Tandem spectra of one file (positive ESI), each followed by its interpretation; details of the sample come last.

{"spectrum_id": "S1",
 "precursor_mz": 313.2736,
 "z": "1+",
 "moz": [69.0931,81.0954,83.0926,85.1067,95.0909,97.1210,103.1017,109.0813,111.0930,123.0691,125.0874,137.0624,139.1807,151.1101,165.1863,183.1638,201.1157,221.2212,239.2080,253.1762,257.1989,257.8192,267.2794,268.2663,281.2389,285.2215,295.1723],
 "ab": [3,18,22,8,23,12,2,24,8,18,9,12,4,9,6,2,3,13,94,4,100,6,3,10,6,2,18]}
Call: Composition C19H37O3+; not identified further. A better scan would help confirm this. Some main peaks are unassigned, so the spectrum may be mixed. Elutes at 1305 s.

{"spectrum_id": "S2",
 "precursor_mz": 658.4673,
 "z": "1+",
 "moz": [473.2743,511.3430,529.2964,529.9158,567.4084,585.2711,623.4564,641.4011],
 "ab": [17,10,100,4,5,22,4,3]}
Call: Composition C39H64NO7+; not identified further. A better scan would help confirm this. Some main peaks are unassigned, so the spectrum may be mixed. Elutes at 1304 s.

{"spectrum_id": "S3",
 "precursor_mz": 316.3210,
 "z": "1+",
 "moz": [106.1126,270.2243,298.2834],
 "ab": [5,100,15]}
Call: Best ion formula, uncertain: C19H42NO2+. Some main peaks are unassigned, so the spectrum may be mixed. Elutes at 1310 s.

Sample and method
Species: Homo sapiens
Acquired on: LTQ Orbitrap Velos
Preparation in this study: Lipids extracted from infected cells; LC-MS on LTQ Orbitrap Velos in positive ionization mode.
Sample: material: cells; strain: 2B4; method: lipidomics, positive ionization, LTQ Orbitrap Velos; time: 72 h post-infection; treatment: icSARS-CoV infection; dose: MOI 5
Project: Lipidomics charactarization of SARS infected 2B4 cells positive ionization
